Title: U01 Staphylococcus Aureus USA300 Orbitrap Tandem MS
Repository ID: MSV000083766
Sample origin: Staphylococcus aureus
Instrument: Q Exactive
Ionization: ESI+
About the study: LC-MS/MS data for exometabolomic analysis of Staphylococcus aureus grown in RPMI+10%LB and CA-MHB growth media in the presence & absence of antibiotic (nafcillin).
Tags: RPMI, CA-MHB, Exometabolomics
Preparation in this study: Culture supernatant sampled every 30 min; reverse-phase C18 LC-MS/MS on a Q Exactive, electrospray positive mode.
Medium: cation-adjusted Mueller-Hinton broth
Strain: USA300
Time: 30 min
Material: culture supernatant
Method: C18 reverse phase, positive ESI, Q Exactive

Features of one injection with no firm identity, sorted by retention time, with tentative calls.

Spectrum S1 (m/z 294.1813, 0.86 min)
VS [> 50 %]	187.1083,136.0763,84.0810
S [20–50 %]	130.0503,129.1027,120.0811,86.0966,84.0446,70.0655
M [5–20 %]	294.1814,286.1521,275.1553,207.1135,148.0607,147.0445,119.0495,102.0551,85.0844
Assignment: Ion C15H24N3O3+, likely [M+H]+ of C15H23N3O3; structure open. Likely class: Carboxylic acids and derivatives. (p = 0.84).
Annotated peaks: 70.0655 C4H8N+ | 84.0446 C4H6NO+ | 84.0810 C5H10N+ | 86.0966 C5H12N+ | 102.0551 C4H8NO2+ | 119.0495 C8H7O+ | 120.0811 C8H10N+ | 129.1027 C6H13N2O+ | 130.0503 C5H8NO3+ | 136.0763 C8H10NO+ | 147.0445 C9H7O2+ | 187.1083 C8H15N2O3+ | 207.1135 C11H15N2O2+ (loss of C4H9NO) | 294.1814 precursor

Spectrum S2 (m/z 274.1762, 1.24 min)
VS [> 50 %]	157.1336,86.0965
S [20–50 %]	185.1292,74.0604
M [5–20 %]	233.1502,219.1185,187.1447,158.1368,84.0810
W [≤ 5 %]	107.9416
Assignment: Ion C12H24N3O4+, likely [M+H]+ of C12H23N3O4; structure open. (p = 0.97).
Structure candidates for C12H23N3O4 [M+H]+, most likely first: 13% Ile-Ala-Ala, CCC(C)C(N)C(=O)NC(C)C(=O)NC(C)C(=O)O | 7% Leu-Ala-Ala, CC(C)CC(N)C(=O)NC(C)C(=O)NC(C)C(=O)O | 5% Ala-Ile-Ala, CCC(C)C(NC(=O)C(C)N)C(=O)NC(C)C(=O)O | 3% Ala-Leu-Ala, CC(C)CC(NC(=O)C(C)N)C(=O)NC(C)C(=O)O | 72% not listed
Annotated peaks: 74.0604 C3H8NO+ | 84.0810 C5H10N+ | 86.0965 C5H12N+ | 157.1336 C8H17N2O+ | 185.1292 C9H17N2O2+ (loss of C3H7NO2) | 187.1447 C9H19N2O2+ (loss of C3H5NO2) | 233.1502 C10H21N2O4+ (loss of C2H3N)

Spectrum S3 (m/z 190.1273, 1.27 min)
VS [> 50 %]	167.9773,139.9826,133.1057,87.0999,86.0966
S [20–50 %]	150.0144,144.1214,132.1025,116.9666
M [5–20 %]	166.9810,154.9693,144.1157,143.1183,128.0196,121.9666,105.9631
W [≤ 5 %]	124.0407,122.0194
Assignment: Ion formula probably C8H17N2O3+. The selected precursor is its M+1 isotope peak.

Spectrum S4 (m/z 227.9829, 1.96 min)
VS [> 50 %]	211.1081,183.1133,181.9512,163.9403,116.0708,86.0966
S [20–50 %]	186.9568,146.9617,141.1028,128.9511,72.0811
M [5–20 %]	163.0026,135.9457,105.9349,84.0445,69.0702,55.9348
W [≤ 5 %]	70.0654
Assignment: Likely inorganic or metal-containing ion. (p = 0.80)

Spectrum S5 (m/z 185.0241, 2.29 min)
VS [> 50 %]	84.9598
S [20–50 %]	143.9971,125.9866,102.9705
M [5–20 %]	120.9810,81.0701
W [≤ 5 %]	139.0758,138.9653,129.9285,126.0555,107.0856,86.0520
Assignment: Reads as calcium adduct ion (CaC5H9N2O3+). (p = 0.68)

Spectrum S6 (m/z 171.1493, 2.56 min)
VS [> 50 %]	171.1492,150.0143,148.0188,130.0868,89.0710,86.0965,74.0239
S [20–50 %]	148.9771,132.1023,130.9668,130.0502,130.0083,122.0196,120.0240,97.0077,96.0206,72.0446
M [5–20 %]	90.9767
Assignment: Ion formula probably C9H19N2O+. This spectrum alone may not be enough to confirm it. Some main peaks are unassigned, so the spectrum may be mixed.

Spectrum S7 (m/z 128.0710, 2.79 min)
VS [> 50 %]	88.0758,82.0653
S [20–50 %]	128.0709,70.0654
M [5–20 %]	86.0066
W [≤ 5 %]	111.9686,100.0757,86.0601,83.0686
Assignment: Ion C6H10NO2+, likely [M+H]+ of C6H9NO2; structure open. (p = 0.82).
Structure candidates for C6H9NO2 [M+H]+, most likely first: 10% 2,3,4,5-tetrahydropyridine-2-carboxylic acid, O=C(O)C1CCCC=N1 | 6% 4-methyl-2,3-dihydro-1H-pyrrole-2-carboxylic acid, CC1=CNC(C(=O)O)C1 | 84% not listed
Annotated peaks: 70.0654 C4H8N+ (loss of C2H2O2) | 82.0653 C5H8N+ (loss of CH2O2) | 128.0709 precursor

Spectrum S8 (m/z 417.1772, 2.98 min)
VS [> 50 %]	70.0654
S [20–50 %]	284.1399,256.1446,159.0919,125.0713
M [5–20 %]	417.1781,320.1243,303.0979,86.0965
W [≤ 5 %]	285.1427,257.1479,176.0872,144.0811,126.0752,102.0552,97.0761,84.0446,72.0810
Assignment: Likely O=C(O)CC(NC(=O)C(Cc1c[nH]c2ccccc12)NC(=O)C1CCCN1)C(=O)O or a close isomer (C20H24N4O6, [M+H]+). (p = 0.72).
Structure candidates for C20H24N4O6 [M+H]+, most likely first: 72% O=C(O)CC(NC(=O)C(Cc1c[nH]c2ccccc12)NC(=O)C1CCCN1)C(=O)O | 28% not listed
Annotated peaks: 70.0654 C4H8N+ | 84.0446 C4H6NO+ | 86.0965 C5H12N+ | 125.0713 C6H9N2O+ | 159.0919 C10H11N2+ | 256.1446 C15H18N3O+ | 284.1399 C16H18N3O2+ | 303.0979 C15H15N2O5+ | 320.1243 C15H18N3O5+ (loss of C5H7NO) | 417.1781 precursor

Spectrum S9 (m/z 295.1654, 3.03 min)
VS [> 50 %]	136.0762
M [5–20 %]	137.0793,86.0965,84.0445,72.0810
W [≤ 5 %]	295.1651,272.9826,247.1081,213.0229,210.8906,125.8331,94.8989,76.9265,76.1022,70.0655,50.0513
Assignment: Likely H-Tyr-Ile-OH, CCC(C)C(NC(=O)C(N)Cc1ccc(O)cc1)C(=O)O or a close isomer (C15H22N2O4, [M+H]+). (p = 0.76).
Annotated peaks: 72.0810 C4H10N+ | 84.0445 C4H6NO+ | 86.0965 C5H12N+ | 136.0762 C8H10NO+ | 247.1081 C13H15N2O3+ (loss of C2H8O) | 295.1651 precursor

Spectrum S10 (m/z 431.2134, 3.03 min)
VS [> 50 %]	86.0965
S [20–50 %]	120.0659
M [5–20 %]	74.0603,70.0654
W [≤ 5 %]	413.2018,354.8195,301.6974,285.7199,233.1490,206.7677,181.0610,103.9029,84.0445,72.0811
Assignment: Ion C18H31N4O8+, likely [M+H]+ of C18H30N4O8; structure open. A better scan would help confirm this. (p = 0.91).
Structure candidates for C18H30N4O8 [M+H]+, most likely first: 4% CC(C)CC(NC(=O)C(CC(=O)O)NC(=O)C(N)CO)C(=O)N1CCCC1C(=O)O (in silico) | 4% CC(C)CC(NC(=O)C(CO)NC(=O)C(N)CC(=O)O)C(=O)N1CCCC1C(=O)O (in silico) | 3% CCC(C)C(NC(=O)C(CO)NC(=O)C(N)CC(=O)O)C(=O)N1CCCC1C(=O)O (in silico) | 3% CCC(C)C(NC(=O)C(CC(=O)O)NC(=O)C(N)CO)C(=O)N1CCCC1C(=O)O (in silico) | 86% not listed
Annotated peaks: 70.0654 C4H8N+ | 72.0811 C4H10N+ | 74.0603 C3H8NO+ | 86.0965 C5H12N+ | 120.0659 C4H10NO3+

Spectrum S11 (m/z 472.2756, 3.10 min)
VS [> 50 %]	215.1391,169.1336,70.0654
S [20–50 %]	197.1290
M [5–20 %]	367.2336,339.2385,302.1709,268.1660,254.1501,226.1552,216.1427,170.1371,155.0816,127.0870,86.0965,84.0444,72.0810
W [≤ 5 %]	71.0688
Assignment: Ion C21H38N5O7+, likely [M+H]+ of C21H37N5O7; structure open. A better scan would help confirm this. (p = 0.80).
Annotated peaks: 70.0654 C4H8N+ | 72.0810 C4H10N+ | 84.0444 C4H6NO+ | 86.0965 C5H12N+ | 127.0870 C6H11N2O+ | 155.0816 C7H11N2O2+ | 169.1336 C9H17N2O+ | 197.1290 C10H17N2O2+ | 215.1391 C10H19N2O3+ | 226.1552 C11H20N3O2+ | 254.1501 C12H20N3O3+ | 268.1660 C13H22N3O3+ | 302.1709 C13H24N3O5+ | 339.2385 C16H35O7+ | 367.2336 C18H31N4O4+

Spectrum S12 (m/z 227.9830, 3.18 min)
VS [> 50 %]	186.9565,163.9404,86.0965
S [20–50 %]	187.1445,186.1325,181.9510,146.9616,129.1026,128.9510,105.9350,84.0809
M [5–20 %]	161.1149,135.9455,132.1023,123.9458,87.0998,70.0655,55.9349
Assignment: Likely inorganic or metal-containing ion. A better scan would help confirm this. (p = 0.78)

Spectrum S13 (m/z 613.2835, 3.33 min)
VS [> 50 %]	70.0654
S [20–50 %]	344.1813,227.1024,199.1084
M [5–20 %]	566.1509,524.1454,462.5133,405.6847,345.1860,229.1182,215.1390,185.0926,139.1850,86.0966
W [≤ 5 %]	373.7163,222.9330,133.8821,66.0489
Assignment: Ion formula probably C26H41N6O11+. (p = 0.68).
Annotated peaks: 70.0654 C4H8N+ | 86.0966 C5H12N+ | 185.0926 C8H13N2O3+ | 199.1084 C9H15N2O3+ | 215.1390 C10H19N2O3+ | 227.1024 C10H15N2O4+ | 229.1182 C10H17N2O4+

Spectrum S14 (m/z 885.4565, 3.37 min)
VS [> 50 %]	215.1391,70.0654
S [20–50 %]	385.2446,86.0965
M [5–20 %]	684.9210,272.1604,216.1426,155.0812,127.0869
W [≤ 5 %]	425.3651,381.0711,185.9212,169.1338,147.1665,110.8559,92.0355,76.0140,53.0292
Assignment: Fragments with one fitting formula: 127.0869 C6H11N2O+, 86.0965 C5H12N+, 70.0654 C4H8N+.

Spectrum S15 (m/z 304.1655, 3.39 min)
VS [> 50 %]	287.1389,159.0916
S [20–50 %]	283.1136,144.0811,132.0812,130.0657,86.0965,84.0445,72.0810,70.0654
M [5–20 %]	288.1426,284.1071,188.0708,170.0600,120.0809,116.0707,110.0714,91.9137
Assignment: Likely tryptophylvaline, CC(C)C(NC(=O)C(N)Cc1c[nH]c2ccccc12)C(=O)O or a close isomer (C16H21N3O3, [M+H]+). (p = 0.71).
Structure candidates for C16H21N3O3 [M+H]+, most likely first: 71% tryptophylvaline, CC(C)C(NC(=O)C(N)Cc1c[nH]c2ccccc12)C(=O)O | 29% not listed
Annotated peaks: 70.0654 C4H8N+ | 72.0810 C4H10N+ | 84.0445 C4H6NO+ | 86.0965 C5H12N+ | 110.0714 C5H8N3+ | 116.0707 C5H10NO2+ | 120.0809 C8H10N+ | 130.0657 C9H8N+ | 132.0812 C9H10N+ | 144.0811 C10H10N+ | 159.0916 C10H11N2+ | 170.0600 C11H8NO+ | 188.0708 C11H10NO2+ | 287.1389 C16H19N2O3+ (loss of NH3)

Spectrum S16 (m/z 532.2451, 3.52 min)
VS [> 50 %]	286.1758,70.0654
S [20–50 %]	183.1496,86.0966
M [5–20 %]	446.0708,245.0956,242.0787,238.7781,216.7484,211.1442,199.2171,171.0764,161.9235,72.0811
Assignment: Ion C22H38N5O8S+, likely [M+H]+ of C22H37N5O8S; structure open. (p = 0.73).
Annotated peaks: 70.0654 C4H8N+ | 72.0811 C4H10N+ | 86.0966 C5H12N+ | 171.0764 C7H11N2O3+ | 183.1496 C10H19N2O+ | 199.2171 C12H27N2+ | 211.1442 C11H19N2O2+ | 245.0956 C10H17N2O3S+

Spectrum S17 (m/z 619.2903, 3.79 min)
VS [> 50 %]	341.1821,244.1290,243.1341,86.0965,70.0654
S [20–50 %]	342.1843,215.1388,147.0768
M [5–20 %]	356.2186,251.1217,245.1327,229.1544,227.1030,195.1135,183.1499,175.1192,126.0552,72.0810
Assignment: Ion C29H43N6O7S+, likely [M+H]+ of C29H42N6O7S; structure open. (p = 0.89).
Structure candidates for C29H42N6O7S [M+H]+, most likely first: 23% CSCCC(N)C(=O)NC(Cc1ccccc1)C(=O)N1CCCC1C(=O)N1CCCC1C(=O)NC(CCC(N)=O)C(=O)O (in silico) | 77% not listed
Annotated peaks: 70.0654 C4H8N+ | 72.0810 C4H10N+ | 86.0965 C5H12N+ | 126.0552 C6H8NO2+ | 147.0768 C5H11N2O3+ | 175.1192 C6H15N4O2+ | 183.1499 C10H19N2O+ | 195.1135 C10H15N2O2+ | 215.1388 C10H19N2O3+ | 227.1030 C10H15N2O4+ | 229.1544 C11H21N2O3+ | 243.1341 C11H19N2O4+ | 244.1290 C10H18N3O4+ | 251.1217 C13H19N2OS+ | 341.1821 C15H25N4O5+ | 356.2186 C17H30N3O5+

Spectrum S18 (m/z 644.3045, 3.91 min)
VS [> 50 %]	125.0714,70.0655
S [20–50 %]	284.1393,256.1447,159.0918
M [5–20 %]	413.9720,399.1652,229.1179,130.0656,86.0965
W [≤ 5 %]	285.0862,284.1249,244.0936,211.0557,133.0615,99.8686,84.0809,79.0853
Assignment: Ion C30H42N7O9+, likely [M+H]+ of C30H41N7O9; structure open. (p = 0.89).
Structure candidates for C30H41N7O9 [M+H]+, most likely first: 19% CC(C)C(NC(=O)C(CCC(N)=O)NC(=O)C(CC(=O)O)NC(=O)C(Cc1c[nH]c2ccccc12)NC(=O)C1CCCN1)C(=O)O (in silico) | 81% not listed
Annotated peaks: 70.0655 C4H8N+ | 86.0965 C5H12N+ | 125.0714 C6H9N2O+ | 130.0656 C9H8N+ | 133.0615 C4H9N2O3+ | 159.0918 C10H11N2+ | 229.1179 C10H17N2O4+ | 244.0936 C9H14N3O5+ | 256.1447 C15H18N3O+ | 284.1249 C12H18N3O5+ | 284.1393 C16H18N3O2+ | 399.1652 C19H27O9+

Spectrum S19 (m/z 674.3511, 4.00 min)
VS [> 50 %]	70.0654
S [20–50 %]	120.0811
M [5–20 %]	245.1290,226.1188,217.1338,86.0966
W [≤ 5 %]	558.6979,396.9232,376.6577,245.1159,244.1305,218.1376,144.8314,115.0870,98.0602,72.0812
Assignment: [M+H]+ of C32H47N7O9; a weak lead is CC(C)C(NC(=O)C(CO)NC(=O)C(CCC(N)=O)NC(=O)C1CCCN1C(=O)C1CCCN1C(=O)C(N)Cc1ccccc1)C(=O)O or something close to it. (p = 0.68).
Structure candidates for C32H47N7O9 [M+H]+, most likely first: 68% CC(C)C(NC(=O)C(CO)NC(=O)C(CCC(N)=O)NC(=O)C1CCCN1C(=O)C1CCCN1C(=O)C(N)Cc1ccccc1)C(=O)O | 32% not listed
Annotated peaks: 70.0654 C4H8N+ | 86.0966 C5H12N+ | 98.0602 C5H8NO+ | 115.0870 C5H11N2O+ | 120.0811 C8H10N+ | 217.1338 C13H17N2O+ | 226.1188 C10H16N3O3+ | 245.1290 C14H17N2O2+

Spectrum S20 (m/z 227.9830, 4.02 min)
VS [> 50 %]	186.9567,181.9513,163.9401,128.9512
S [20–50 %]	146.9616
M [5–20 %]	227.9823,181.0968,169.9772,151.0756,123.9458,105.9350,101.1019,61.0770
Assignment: Likely inorganic or metal-containing ion. (p = 0.80)

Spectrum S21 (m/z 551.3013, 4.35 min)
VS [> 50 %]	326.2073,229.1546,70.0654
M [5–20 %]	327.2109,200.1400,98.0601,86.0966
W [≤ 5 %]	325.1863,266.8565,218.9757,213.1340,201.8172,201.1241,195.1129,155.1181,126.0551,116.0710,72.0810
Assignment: Fragments with one fitting formula: 98.0601 C5H8NO+, 86.0966 C5H12N+, 70.0654 C4H8N+.

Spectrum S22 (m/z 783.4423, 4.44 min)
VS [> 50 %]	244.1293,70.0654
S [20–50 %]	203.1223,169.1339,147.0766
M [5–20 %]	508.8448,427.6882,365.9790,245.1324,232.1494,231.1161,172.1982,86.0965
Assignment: Fragments with one fitting formula: 169.1339 C9H17N2O+, 147.0766 C5H11N2O3+, 86.0965 C5H12N+, 70.0654 C4H8N+.

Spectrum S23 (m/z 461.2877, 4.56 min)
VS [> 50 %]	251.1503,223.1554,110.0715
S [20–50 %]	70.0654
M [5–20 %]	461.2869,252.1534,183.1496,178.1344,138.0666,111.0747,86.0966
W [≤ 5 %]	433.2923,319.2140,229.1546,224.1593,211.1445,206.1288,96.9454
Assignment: Fragments with one fitting formula: 138.0666 C6H8N3O+, 110.0715 C5H8N3+, 86.0966 C5H12N+, 70.0654 C4H8N+. Tentative formulas, best first: C23H37N6O4+, score 0.10.

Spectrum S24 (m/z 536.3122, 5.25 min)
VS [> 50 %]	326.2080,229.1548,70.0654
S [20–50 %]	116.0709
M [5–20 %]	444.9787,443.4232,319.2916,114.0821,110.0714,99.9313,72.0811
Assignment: Fragments with one fitting formula: 116.0709 C5H10NO2+, 110.0714 C5H8N3+, 72.0811 C4H10N+, 70.0654 C4H8N+. Tentative formulas, best first: C31H42N3O5+, score 0.49.

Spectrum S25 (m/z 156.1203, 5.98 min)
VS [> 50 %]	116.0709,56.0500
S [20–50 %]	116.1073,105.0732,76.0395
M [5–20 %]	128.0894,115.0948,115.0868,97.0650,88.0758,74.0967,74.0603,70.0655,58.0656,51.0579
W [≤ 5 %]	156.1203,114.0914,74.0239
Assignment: Mass differences fit C2H4 to 128.0894.
